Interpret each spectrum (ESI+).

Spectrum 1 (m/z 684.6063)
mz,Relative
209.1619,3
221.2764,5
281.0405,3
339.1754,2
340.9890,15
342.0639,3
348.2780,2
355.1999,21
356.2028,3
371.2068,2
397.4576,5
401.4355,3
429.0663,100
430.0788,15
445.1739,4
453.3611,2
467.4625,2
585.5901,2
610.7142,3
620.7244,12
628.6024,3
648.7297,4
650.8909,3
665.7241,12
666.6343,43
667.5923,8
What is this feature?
Ion formula probably C41H82NO6+. Some main peaks are unassigned, so the spectrum may be mixed. Retention 63.7 min.

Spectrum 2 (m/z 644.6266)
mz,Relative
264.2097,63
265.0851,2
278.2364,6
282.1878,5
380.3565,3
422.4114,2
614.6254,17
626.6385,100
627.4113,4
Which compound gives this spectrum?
Composition C43H82NO2+; not identified further. A better scan would help confirm this. Some main peaks are unassigned, so the spectrum may be mixed. Retention 64.2 min.

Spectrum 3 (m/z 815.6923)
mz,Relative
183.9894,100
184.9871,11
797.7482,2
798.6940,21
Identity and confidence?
Ion formula probably C47H96N2O6P+. Retention 64.6 min.

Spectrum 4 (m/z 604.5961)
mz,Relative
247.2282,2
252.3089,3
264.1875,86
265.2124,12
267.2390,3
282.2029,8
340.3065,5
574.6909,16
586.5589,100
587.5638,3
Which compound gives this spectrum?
Composition C40H78NO2+; not identified further. A better scan would help confirm this. Some main peaks are unassigned, so the spectrum may be mixed. Retention 63.2 min.

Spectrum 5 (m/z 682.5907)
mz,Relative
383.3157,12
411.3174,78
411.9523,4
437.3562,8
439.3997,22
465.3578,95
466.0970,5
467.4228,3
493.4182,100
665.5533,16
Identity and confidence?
Composition C41H80NO6+; not identified further. A better scan would help confirm this. Some main peaks are unassigned, so the spectrum may be mixed. Retention 63.9 min.

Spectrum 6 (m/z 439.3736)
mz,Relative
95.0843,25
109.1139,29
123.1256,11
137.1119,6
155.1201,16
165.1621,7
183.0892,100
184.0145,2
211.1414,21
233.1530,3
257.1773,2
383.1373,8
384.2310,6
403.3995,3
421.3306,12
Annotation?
Ion formula probably C27H51O4+. A better scan would help confirm this. Some main peaks are unassigned, so the spectrum may be mixed. Retention 63.7 min.

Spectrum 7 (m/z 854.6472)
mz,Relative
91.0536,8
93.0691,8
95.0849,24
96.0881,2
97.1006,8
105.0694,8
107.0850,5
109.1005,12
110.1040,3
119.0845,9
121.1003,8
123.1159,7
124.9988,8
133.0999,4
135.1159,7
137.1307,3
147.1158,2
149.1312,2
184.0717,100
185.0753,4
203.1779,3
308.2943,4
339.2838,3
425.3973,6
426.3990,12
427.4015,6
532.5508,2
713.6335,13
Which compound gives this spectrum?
Composition C49H91NO8P+; not identified further. The selected precursor is its M+2 isotope peak. Retention 64.2 min.

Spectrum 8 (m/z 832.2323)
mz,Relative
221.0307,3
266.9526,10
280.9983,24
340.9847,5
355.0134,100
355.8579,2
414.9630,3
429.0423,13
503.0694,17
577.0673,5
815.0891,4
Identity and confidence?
Reads as siloxane background ion. A better scan would help confirm this. Retention 64.3 min.

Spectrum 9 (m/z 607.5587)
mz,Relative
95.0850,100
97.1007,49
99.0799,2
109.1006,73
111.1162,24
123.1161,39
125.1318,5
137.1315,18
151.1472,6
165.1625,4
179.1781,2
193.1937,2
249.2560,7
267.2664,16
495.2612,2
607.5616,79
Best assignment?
Composition C39H75O4+; not identified further. Class: Glycerolipids. Retention 64.6 min.

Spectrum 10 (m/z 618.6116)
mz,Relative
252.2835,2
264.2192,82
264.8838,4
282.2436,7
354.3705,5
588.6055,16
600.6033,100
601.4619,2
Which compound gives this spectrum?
Tentatively the lipid Cer 41:1;O2 (C41H81NO3, [M+H-H2O]+). A better scan would help confirm this. Retention 64.2 min.

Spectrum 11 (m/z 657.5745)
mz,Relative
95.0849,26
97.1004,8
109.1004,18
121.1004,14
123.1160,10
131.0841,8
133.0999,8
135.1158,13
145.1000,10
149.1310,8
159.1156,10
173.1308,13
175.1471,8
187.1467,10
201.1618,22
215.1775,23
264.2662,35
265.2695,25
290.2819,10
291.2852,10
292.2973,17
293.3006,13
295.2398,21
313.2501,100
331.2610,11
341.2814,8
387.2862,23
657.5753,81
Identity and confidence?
Ion formula probably C43H77O4+. A better scan would help confirm this. Retention 63.5 min.

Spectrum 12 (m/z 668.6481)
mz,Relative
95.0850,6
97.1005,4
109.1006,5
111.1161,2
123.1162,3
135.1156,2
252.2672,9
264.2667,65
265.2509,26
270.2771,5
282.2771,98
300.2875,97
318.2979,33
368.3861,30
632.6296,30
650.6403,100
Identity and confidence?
Tentatively the lipid Cer 42:0;O3 (C42H85NO4, [M+H]+). Retention 64.1 min.

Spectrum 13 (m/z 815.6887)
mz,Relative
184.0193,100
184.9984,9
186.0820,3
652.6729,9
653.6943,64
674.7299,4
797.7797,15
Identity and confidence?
Ion formula probably C47H96N2O6P+. A better scan would help confirm this. Retention 63.6 min.

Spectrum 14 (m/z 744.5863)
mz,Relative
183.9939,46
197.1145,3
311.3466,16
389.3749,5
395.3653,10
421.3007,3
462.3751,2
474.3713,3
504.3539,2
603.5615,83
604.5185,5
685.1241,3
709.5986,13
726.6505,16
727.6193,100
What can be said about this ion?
Ion formula probably C42H83NO7P+. A better scan would help confirm this. Some main peaks are unassigned, so the spectrum may be mixed. Retention 64.5 min.

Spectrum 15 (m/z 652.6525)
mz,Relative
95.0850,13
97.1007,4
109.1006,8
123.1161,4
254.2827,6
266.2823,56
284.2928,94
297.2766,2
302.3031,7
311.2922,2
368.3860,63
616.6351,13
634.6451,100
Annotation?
Probably Cer 42:0;O2, C42H85NO3, as [M+H]+. Retention 63.6 min.

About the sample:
Organism: Mus musculus
Preparation in this study: Modified Folch chloroform-methanol-water extraction; lipid layer in methanol; nanoUPLC HSS T3 column, 90 min gradient; Velos Orbitrap, HCD and CID, positive mode.
Study design: Lipidomics of mouse lungs during normal postnatal development, comparing post-natal day 7, day 14 and adult animals. Lipid fractions from a modified Folch extraction were analysed by LC-MS/MS.
Run details: method: LC-MS/MS lipidomics, HSS T3 column, Velos Orbitrap, positive mode; strain: C57BL/6J; material: lung
Data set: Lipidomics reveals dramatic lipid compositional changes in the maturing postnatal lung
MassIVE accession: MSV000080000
